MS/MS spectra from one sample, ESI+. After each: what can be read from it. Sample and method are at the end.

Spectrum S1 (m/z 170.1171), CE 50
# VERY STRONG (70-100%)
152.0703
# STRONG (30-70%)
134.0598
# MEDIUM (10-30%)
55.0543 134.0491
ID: Ion formula probably C9H16NO2+. A better scan would help confirm this. Some main peaks are unassigned, so the spectrum may be mixed. The spectrum may be mixed. RT 2.7 min.

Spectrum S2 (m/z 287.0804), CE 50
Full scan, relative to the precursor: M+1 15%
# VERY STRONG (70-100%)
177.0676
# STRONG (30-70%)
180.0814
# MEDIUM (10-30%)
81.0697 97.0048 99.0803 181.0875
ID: Likely formula C9H20O6P2 ([M+H]+, ion C9H21O6P2+). RT 2.7 min.
Assigned peaks: m/z 81.0697 C6H9+; m/z 97.0048 CH6O3P+ (C8H15O3P lost); m/z 99.0803 C6H11O+ (C3H10O5P2 lost); m/z 177.0676 C7H14O3P+ (C2H7O3P lost)
Candidates for C9H20O6P2 [M+H]+, with the chance of each: 0.38 CCC1(COP(C)(=O)OC)COP(C)(=O)OC1; 0.62 something else

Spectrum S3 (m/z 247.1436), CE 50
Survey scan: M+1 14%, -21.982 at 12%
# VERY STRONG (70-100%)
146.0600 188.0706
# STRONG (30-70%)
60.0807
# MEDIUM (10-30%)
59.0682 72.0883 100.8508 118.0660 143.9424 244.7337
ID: Ion formula C14H19N2O2+; adduct and structure open. A better scan would help confirm this. RT 2.7 min.
Assigned peaks: m/z 60.0807 C3H10N+ (C11H9NO2 lost); m/z 118.0660 C8H8N+ (C6H11NO2 lost); m/z 146.0600 C9H8NO+ (C5H11NO lost); m/z 188.0706 C11H10NO2+ (C3H9N lost)

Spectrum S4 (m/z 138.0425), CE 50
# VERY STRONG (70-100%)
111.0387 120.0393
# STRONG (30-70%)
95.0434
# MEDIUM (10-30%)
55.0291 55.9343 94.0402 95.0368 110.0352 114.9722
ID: Small ions: 110.0352 C4H4N3O+, 94.0402 C4H4N3+, 55.0291 C2H3N2+. No confident formula. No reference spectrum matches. The spectrum may be mixed. RT 2.7 min.

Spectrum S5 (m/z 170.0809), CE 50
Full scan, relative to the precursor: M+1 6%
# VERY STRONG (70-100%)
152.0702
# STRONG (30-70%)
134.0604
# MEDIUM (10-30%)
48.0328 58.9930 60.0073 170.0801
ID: Likely formula C8H11NO3 ([M+H]+, ion C8H12NO3+). RT 2.8 min.
Assigned peaks: m/z 60.0073 CH2NO2+ (C7H10O lost); m/z 134.0604 C8H8NO+ (2 H2O lost); m/z 152.0702 C8H10NO2+ (H2O lost); m/z 170.0801 precursor
Candidates for C8H11NO3 [M+H]+, with the chance of each: 0.49 pyridoxine, Cc1ncc(CO)c(CO)c1O; 0.06 2,5-bis(hydroxymethyl)-4-methylpyridin-3-ol, Cc1c(CO)cnc(CO)c1O; 0.45 something else

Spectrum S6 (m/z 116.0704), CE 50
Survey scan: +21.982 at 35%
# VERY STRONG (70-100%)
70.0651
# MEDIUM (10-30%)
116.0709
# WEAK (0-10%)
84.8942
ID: Likely formula C5H9NO2 ([M+H]+, ion C5H10NO2+). Class: Carboxylic acids and derivatives. A better scan would help confirm this. RT 2.7 min.
Assigned peaks: m/z 70.0651 C4H8N+ (CH2O2 lost); m/z 116.0709 precursor
Candidates for C5H9NO2 [M+H]+, with the chance of each: 0.26 Proline, O=C(O)C1CCCN1; 0.74 something else

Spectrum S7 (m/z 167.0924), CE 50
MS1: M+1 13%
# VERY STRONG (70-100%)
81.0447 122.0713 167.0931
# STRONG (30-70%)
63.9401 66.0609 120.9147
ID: Likely formula C7H10N4O ([M+H]+, ion C7H11N4O+). RT 2.8 min.
Assigned peaks: m/z 81.0447 C4H5N2+ (C3H6N2O lost); m/z 122.0713 C6H8N3+ (CH3NO lost); m/z 167.0931 precursor
Candidates for C7H10N4O [M+H]+, with the chance of each: 0.44 4-amino-5-formamidomethyl-2-methylpyrimidine, Cc1ncc(CNC=O)c(N)n1; 0.08 3-methyl-7,8-dihydro-4H-imidazo[4,5-d][1,3]diazepin-8-ol, Cn1cnc2c1NC=NCC2O; 0.48 something else

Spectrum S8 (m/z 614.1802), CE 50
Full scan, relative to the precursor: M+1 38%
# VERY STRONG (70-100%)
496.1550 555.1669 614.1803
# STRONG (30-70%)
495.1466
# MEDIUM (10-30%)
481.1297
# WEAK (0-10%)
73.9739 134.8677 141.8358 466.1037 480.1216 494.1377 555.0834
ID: Candidate ion formulas, none certain: C37H28NO8+ 0.41. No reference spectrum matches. RT 2.7 min.

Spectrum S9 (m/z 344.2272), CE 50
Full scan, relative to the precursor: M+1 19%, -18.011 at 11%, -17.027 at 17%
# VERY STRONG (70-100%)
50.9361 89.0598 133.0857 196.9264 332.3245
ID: Best structure, with high confidence: heptaethylene glycol, OCCOCCOCCOCCOCCOCCOCCO (C14H30O8, [M+NH4]+). Some main peaks are unassigned, so the spectrum may be mixed. RT 2.7 min.

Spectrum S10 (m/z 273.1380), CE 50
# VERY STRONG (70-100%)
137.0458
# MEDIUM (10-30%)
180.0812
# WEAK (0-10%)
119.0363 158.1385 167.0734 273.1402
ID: Ion formula probably C19H17N2+. A better scan would help confirm this. Some main peaks are unassigned, so the spectrum may be mixed. The spectrum may be mixed. RT 2.7 min.

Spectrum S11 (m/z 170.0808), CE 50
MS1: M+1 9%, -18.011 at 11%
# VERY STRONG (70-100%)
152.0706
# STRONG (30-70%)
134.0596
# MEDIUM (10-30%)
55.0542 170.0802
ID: Likely formula C8H11NO3 ([M+H]+, ion C8H12NO3+). RT 2.7 min.
Assigned peaks: m/z 55.0542 C4H7+ (C4H5NO3 lost); m/z 134.0596 C8H8NO+ (2 H2O lost); m/z 152.0706 C8H10NO2+ (H2O lost); m/z 170.0802 precursor
Candidates for C8H11NO3 [M+H]+, with the chance of each: 0.43 pyridoxine, Cc1ncc(CO)c(CO)c1O; 0.57 something else

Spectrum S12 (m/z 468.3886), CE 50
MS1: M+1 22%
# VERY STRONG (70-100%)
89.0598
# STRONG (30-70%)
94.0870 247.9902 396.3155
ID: Ion formula probably C24H54NO7+. RT 2.7 min.

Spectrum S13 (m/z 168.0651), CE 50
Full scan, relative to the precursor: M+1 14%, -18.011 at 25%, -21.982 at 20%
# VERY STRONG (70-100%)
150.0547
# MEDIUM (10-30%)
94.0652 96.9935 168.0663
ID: Likely formula C8H9NO3 ([M+H]+, ion C8H10NO3+). RT 2.7 min.
Assigned peaks: m/z 94.0652 C6H8N+ (C2H2O3 lost); m/z 150.0547 C8H8NO2+ (H2O lost); m/z 168.0663 precursor
Candidates for C8H9NO3 [M+H]+, with the chance of each: 0.34 Pyridoxal, Cc1ncc(CO)c(C=O)c1O; 0.04 2,5-dimethyl-4-oxo-1H-pyridine-3-carboxylic acid, Cc1[nH]cc(C)c(=O)c1C(=O)O; 0.62 something else

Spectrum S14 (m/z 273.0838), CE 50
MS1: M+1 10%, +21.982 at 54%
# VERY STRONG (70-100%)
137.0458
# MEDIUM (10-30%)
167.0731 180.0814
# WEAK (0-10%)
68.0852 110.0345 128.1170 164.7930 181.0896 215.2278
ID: Ion formula probably C10H9N8O2+. RT 2.7 min.
Assigned peaks: m/z 137.0458 C5H5N4O+ (C5H4N4O lost)

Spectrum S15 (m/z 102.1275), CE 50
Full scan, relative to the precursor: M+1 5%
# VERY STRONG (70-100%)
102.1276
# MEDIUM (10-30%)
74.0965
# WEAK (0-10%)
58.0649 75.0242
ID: Likely formula C6H15N ([M+H]+, ion C6H16N+). Class: Organonitrogen compounds. RT 2.8 min.
Assigned peaks: m/z 58.0649 C3H8N+ (C3H8 lost); m/z 74.0965 C4H12N+ (C2H4 lost); m/z 102.1276 precursor
Candidates for C6H15N [M+H]+, with the chance of each: 0.43 Triethylamine, CCN(CC)CC; 0.15 hexylamine, CCCCCCN; 0.42 something else

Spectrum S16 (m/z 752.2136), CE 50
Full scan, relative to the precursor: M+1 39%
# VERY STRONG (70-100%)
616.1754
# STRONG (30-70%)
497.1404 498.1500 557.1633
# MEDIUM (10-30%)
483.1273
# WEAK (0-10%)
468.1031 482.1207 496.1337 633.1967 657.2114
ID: Candidate ion formulas, none certain: C32H38N3O18+ 0.76. The first would be C32H37N3O18 as [M+H]+. If C32H38N3O18+: assigned ions: 616.1754 C28H30N3O13+, 498.1500 C24H24N3O9+, 497.1404 C21H25N2O12+, 483.1273 C25H23O10+. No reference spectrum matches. RT 2.7 min.

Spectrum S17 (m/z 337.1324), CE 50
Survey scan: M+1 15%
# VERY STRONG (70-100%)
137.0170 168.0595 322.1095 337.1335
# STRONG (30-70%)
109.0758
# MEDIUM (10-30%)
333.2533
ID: Ion formula probably C15H21N4O3S+. RT 2.8 min.
Assigned peaks: m/z 109.0758 C6H9N2+; m/z 137.0170 C6H5N2S+; m/z 168.0595 C7H10N3S+ (C8H11NO3 lost); m/z 322.1095 C14H18N4O3S+•; m/z 337.1335 precursor

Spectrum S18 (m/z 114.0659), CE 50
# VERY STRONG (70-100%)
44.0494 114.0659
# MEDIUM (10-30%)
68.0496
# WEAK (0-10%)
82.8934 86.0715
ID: Likely Creatinine, CN1CC(=O)NC1=N (C4H7N3O, [M+H]+). RT 2.7 min.
Assigned peaks: m/z 44.0494 C2H6N+ (C2H2N2O lost); m/z 86.0715 C3H8N3+ (CO lost); m/z 114.0659 precursor
Candidates for C4H7N3O [M+H]+, with the chance of each: 0.85 Creatinine, CN1CC(=O)NC1=N; 0.15 something else

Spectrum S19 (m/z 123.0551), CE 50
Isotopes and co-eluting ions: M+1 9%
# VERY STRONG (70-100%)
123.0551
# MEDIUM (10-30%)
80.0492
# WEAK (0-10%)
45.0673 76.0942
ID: Likely formula C6H6N2O ([M+H]+, ion C6H7N2O+). RT 2.7 min.
Assigned peaks: m/z 80.0492 C5H6N+ (HNCO lost); m/z 123.0551 precursor
Candidates for C6H6N2O [M+H]+, with the chance of each: 0.43 Nicotinamide, NC(=O)c1cccnc1; 0.11 Isonicotinamide, NC(=O)c1ccncc1; 0.06 4H-pyrrolo[1,2-e][1,2,5]oxadiazine, C1=NOc2cccn2C1; 0.40 something else

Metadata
Acquired on: Thermo Orbitrap Exploris 240
Run type: pooled QC
Run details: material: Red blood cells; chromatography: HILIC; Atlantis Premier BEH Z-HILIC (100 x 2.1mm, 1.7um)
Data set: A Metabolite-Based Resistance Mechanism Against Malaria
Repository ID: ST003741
